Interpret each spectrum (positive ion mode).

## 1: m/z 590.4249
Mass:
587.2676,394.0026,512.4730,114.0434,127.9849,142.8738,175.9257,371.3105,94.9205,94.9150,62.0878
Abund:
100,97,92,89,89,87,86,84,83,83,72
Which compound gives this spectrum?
The ion is C31H60NO9+. A better scan would help confirm this. Retention 9.9 min.

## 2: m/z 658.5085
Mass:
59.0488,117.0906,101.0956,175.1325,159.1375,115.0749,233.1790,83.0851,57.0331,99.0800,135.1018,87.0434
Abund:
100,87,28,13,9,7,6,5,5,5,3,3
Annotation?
Likely formula C33H68O11 ([M+NH4]+, ion C33H72NO11+). A better scan would help confirm this. Retention 9.9 min.
Assigned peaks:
  57.0331: C3H5O+
  59.0488: C3H7O+
  83.0851: C6H11+
  99.0800: C6H11O+
  101.0956: C6H13O+
  115.0749: C6H11O2+
  117.0906: C6H13O2+
  159.1375: C9H19O2+
  175.1325: C9H19O3+
Possible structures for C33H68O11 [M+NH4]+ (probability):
  CCCOC(C)COC(C)COC(C)COC(C)COC(C)COC(C)COC(C)COC(C)COC(C)COC(C)CO: 0.22
  CC(O)COC(C)COC(C)COC(C)COC(C)COC(C)COC(C)COC(C)COC(C)COC(C)COC(C)C (in silico): 0.10
  other: 0.68

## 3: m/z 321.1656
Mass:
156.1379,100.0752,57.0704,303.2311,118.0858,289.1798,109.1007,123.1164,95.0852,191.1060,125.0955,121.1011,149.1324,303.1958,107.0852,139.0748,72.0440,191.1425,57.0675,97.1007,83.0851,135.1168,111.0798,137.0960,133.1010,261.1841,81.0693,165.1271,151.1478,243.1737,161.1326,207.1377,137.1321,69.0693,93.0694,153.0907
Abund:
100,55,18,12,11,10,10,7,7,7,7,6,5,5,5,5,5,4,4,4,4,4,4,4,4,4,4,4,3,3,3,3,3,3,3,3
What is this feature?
Best ion formula, uncertain: C16H26NaO5+. The call may need more than this one scan. Much of the strong signal is not assigned to this ion. Retention 9.8 min.

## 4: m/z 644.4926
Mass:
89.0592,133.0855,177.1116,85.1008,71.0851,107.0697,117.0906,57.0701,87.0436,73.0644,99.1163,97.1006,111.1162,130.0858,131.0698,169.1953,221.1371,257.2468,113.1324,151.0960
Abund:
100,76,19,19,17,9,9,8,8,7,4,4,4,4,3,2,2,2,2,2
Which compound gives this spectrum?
[M+NH4]+ of C32H66O11; a weak lead is CCCCCCCCCCCCOCCOCCOCCOCCOCCOCCOCCOCCOCCOCCO or something close to it. Class: Organooxygen compounds. Retention 10.1 min.
Assigned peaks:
  57.0701: C4H9+
  71.0851: C5H11+
  73.0644: C4H9O+
  85.1008: C6H13+
  87.0436: C4H7O2+
  89.0592: C4H9O2+
  99.1163: C7H15+
  107.0697: C4H11O3+
  117.0906: C6H13O2+
  133.0855: C6H13O3+
  177.1116: C8H17O4+
Possible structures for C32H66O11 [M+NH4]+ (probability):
  CCCCCCCCCCCCOCCOCCOCCOCCOCCOCCOCCOCCOCCOCCO: 0.53
  other: 0.47

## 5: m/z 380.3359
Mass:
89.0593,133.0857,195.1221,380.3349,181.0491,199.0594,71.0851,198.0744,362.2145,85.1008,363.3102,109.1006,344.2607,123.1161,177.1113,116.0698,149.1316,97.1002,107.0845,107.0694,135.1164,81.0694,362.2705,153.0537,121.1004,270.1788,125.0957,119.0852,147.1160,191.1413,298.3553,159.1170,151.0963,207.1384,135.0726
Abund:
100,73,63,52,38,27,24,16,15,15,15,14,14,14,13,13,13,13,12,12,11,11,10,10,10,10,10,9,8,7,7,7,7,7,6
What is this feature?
Likely 3,6,9,12-Tetraoxatetracosan-1-ol, CCCCCCCCCCCCOCCOCCOCCOCCO or a close isomer (C20H42O5, [M+NH4]+). Retention 9.7 min.
Assigned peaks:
  71.0851: C5H11+
  81.0694: C6H9+
  85.1008: C6H13+
  97.1002: C7H13+
  107.0694: C4H11O3+
  107.0845: C8H11+
  109.1006: C8H13+
  119.0852: C9H11+
  121.1004: C9H13+
  123.1161: C9H15+
  125.0957: C8H13O+
  135.1164: C10H15+
  147.1160: C11H15+
  149.1316: C11H17+
  151.0963: C6H15O4+
  159.1170: C12H15+
  195.1221: C8H19O5+
  363.3102: C20H43O5+ (NH3 lost)
  380.3349: C20H46NO5+ (precursor)
Possible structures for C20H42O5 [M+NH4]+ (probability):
  3,6,9,12-Tetraoxatetracosan-1-ol, CCCCCCCCCCCCOCCOCCOCCOCCO: 0.79
  other: 0.21

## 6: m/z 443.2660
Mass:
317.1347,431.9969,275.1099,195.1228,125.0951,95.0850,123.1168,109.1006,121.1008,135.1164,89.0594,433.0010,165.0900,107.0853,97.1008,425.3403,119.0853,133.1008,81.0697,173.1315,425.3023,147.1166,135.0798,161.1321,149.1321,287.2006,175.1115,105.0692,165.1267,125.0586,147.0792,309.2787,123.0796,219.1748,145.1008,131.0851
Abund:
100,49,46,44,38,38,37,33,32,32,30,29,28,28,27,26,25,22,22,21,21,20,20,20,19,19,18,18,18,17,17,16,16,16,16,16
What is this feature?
Small ions: 173.1315 C13H17+, 165.1267 C11H17O+, 161.1321 C12H17+, 149.1321 C11H17+, 147.1166 C11H15+, 145.1008 C11H13+, 135.1164 C10H15+, 135.0798 C9H11O+, 133.1008 C10H13+, 131.0851 C10H11+, 123.1168 C9H15+, 123.0796 C8H11O+, 121.1008 C9H13+, 119.0853 C9H11+, 109.1006 C8H13+, 107.0853 C8H11+, 105.0692 C8H9+, 97.1008 C7H13+, 95.0850 C7H11+, 89.0594 C4H9O2+, 81.0697 C6H9+. Retention 9.7 min.

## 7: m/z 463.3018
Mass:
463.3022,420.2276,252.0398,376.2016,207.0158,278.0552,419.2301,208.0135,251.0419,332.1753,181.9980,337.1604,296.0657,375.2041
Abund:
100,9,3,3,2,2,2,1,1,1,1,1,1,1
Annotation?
The ion is C25H44NaO6+. This ion alone may not settle the call. Retention 10.0 min.

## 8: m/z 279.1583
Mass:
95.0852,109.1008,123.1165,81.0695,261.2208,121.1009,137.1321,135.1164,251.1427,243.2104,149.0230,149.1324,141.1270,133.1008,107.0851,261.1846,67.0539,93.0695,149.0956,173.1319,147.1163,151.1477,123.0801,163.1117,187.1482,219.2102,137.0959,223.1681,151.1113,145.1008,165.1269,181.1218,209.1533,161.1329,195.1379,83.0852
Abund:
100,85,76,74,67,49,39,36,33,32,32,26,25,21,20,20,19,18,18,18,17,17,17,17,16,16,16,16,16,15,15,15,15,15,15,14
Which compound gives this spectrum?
Likely formula C16H22O4 ([M+H]+, ion C16H23O4+). Retention 9.7 min.
Assigned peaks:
  67.0539: C5H7+
  81.0695: C6H9+
  83.0852: C6H11+
  93.0695: C7H9+
  95.0852: C7H11+
  107.0851: C8H11+
  109.1008: C8H13+
  121.1009: C9H13+
  123.0801: C8H11O+
  123.1165: C9H15+
  133.1008: C10H13+
  135.1164: C10H15+
  137.0959: C9H13O+
  137.1321: C10H17+
  141.1270: C9H17O+
  145.1008: C11H13+
  147.1163: C11H15+
  149.0230: C8H5O3+
  149.0956: C10H13O+
  149.1324: C11H17+
  151.1113: C10H15O+
  151.1477: C11H19+
  161.1329: C12H17+
  163.1117: C11H15O+
  165.1269: C11H17O+
  173.1319: C13H17+
  181.1218: C11H17O2+ (C5H6O2 lost)
  187.1482: C14H19+ (C2H4O4 lost)
  195.1379: C12H19O2+ (C4H4O2 lost)
  209.1533: C13H21O2+ (C3H2O2 lost)
  223.1681: C14H23O2+ (C2O2 lost)

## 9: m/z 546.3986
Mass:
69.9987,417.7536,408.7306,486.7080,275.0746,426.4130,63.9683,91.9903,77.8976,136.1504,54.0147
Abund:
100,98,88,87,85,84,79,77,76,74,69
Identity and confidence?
The ion is C29H56NO8+. A better scan would help confirm this. Retention 9.9 min.

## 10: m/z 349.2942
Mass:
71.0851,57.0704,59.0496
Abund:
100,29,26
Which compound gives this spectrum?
Best ion formula, uncertain: C19H41O5+. Retention 9.8 min.
Assigned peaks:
  57.0704: C4H9+
  59.0496: C3H7O+
  71.0851: C5H11+
Possible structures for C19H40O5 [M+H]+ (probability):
  CCCCCCCOCC(C)OCC(C)OCC(C)OCC(C)O: 0.14
  2-[2-[2-(2-heptoxypropoxy)propoxy]propoxy]propan-1-ol, CCCCCCCOC(C)COC(C)COC(C)COC(C)CO: 0.06
  CCCCCC(C)OC(C)COC(C)COC(C)COC(C)CO: 0.05
  other: 0.75

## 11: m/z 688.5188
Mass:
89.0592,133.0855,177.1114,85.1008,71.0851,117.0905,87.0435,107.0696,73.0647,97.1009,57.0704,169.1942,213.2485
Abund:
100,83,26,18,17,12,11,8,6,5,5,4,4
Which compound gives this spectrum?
[M+NH4]+ of C34H70O12; a weak lead is CCCCCCCCCCCCOCCOCCOCCOCCOCCOCCOCCOCCOCCOCCOCCO or something close to it. Retention 10.1 min.
Assigned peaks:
  57.0704: C4H9+
  71.0851: C5H11+
  73.0647: C4H9O+
  85.1008: C6H13+
  87.0435: C4H7O2+
  89.0592: C4H9O2+
  97.1009: C7H13+
  107.0696: C4H11O3+
  117.0905: C6H13O2+
  133.0855: C6H13O3+
  177.1114: C8H17O4+
Possible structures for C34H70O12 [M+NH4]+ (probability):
  CCCCCCCCCCCCOCCOCCOCCOCCOCCOCCOCCOCCOCCOCCOCCO: 0.56
  other: 0.44

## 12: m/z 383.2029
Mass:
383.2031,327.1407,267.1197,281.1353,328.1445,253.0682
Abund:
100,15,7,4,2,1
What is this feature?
Likely Tributyl citrate, CCCCOC(=O)CC(O)(CC(=O)OCCCC)C(=O)OCCCC (C18H32O7, [M+Na]+). Retention 9.7 min.
Assigned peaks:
  253.0682: C10H14NaO6+
  267.1197: C12H20NaO5+
  281.1353: C13H22NaO5+
  327.1407: C14H24NaO7+ (C4H8 lost)
  383.2031: C18H32NaO7+ (precursor)
Possible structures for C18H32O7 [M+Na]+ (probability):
  Tributyl citrate, CCCCOC(=O)CC(O)(CC(=O)OCCCC)C(=O)OCCCC: 0.86
  tris(2-methylpropyl) 2-hydroxypropane-1,2,3-tricarboxylate, CC(C)COC(=O)CC(O)(CC(=O)OCC(C)C)C(=O)OCC(C)C: 0.06
  other: 0.08

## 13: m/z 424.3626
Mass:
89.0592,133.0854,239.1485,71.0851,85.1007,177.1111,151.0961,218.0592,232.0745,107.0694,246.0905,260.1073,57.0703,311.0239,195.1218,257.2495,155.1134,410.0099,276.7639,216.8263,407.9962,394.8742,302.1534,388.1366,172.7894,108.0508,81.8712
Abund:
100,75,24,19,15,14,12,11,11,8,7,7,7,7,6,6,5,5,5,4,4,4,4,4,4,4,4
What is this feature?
Likely Laureth-5, CCCCCCCCCCCCOCCOCCOCCOCCOCCO or a close isomer (C22H46O6, [M+NH4]+). Retention 9.9 min.
Assigned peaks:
  57.0703: C4H9+
  71.0851: C5H11+
  85.1007: C6H13+
  107.0694: C4H11O3+
  151.0961: C6H15O4+
  195.1218: C8H19O5+
  239.1485: C10H23O6+
Possible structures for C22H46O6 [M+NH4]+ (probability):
  Laureth-5, CCCCCCCCCCCCOCCOCCOCCOCCOCCO: 0.46
  CCCCCCCCCCC(C)OCCOCCOCCOCCOCCO: 0.17
  CCCCCCCCCC(CC)OCCOCCOCCOCCOCCO: 0.09
  CCCCCCCC(CCCC)OCCOCCOCCOCCOCCO: 0.04
  other: 0.24

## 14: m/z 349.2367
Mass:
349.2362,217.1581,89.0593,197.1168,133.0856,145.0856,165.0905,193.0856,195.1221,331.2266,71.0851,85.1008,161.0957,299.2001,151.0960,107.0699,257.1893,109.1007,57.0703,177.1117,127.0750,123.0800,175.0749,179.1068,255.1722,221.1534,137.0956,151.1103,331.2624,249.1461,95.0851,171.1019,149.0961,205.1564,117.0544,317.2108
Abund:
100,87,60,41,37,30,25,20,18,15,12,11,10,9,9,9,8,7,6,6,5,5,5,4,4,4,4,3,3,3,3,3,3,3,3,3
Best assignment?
Tentatively COC(=O)CC1(C)CCC2(O1)C(C)=CC(=O)C1C(C)(C)CCCC12C (C21H32O4, [M+H]+). Class: Prenol lipids. Retention 9.9 min.
Assigned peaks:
  57.0703: C4H9+
  71.0851: C5H11+
  85.1008: C6H13+
  107.0699: C4H11O3+
  109.1007: C8H13+
  123.0800: C8H11O+
  127.0750: C7H11O2+
  137.0956: C9H13O+
  145.0856: C7H13O3+
  151.0960: C6H15O4+
  161.0957: C11H13O+
  165.0905: C10H13O2+
  175.0749: C11H11O2+
  179.1068: C11H15O2+
  193.0856: C11H13O3+
  197.1168: C11H17O3+
  217.1581: C15H21O+
  221.1534: C14H21O2+
  257.1893: C18H25O+ (C3H8O3 lost)
  299.2001: C20H27O2+ (CH6O2 lost)
  331.2266: C21H31O3+ (H2O lost)
  349.2362: C21H33O4+ (precursor)
Possible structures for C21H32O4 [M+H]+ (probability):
  COC(=O)CC1(C)CCC2(O1)C(C)=CC(=O)C1C(C)(C)CCCC12C: 0.59
  other: 0.41

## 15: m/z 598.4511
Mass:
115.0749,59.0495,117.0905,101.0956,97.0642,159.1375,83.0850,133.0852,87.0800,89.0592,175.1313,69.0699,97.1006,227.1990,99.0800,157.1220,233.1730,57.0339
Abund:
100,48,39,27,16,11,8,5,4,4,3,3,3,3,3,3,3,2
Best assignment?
Likely formula C30H60O10 ([M+NH4]+, ion C30H64NO10+). Retention 9.8 min.
Assigned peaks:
  59.0495: C3H7O+
  83.0850: C6H11+
  87.0800: C5H11O+
  97.0642: C6H9O+
  101.0956: C6H13O+
  115.0749: C6H11O2+
  117.0905: C6H13O2+
  133.0852: C6H13O3+
  159.1375: C9H19O2+

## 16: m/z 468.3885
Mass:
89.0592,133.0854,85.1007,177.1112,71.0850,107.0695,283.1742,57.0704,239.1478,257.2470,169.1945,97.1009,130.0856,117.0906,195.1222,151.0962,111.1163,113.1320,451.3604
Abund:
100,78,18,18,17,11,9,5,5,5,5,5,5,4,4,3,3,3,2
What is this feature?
[M+NH4]+ of C24H50O7; a weak lead is Hexaethylene glycol monododecyl ether, CCCCCCCCCCCCOCCOCCOCCOCCOCCOCCO or something close to it. Retention 10.1 min.
Assigned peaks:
  57.0704: C4H9+
  71.0850: C5H11+
  85.1007: C6H13+
  97.1009: C7H13+
  107.0695: C4H11O3+
  117.0906: C6H13O2+
  169.1945: C12H25+
  239.1478: C10H23O6+
  257.2470: C16H33O2+
  283.1742: C12H27O7+
Possible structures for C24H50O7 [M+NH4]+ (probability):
  Hexaethylene glycol monododecyl ether, CCCCCCCCCCCCOCCOCCOCCOCCOCCOCCO: 0.55
  other: 0.45

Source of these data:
Source given for the study: environmental samples
Mass spectrometer: LTQ Orbitrap Elite
Material: sea spray aerosol on filter
Dataset: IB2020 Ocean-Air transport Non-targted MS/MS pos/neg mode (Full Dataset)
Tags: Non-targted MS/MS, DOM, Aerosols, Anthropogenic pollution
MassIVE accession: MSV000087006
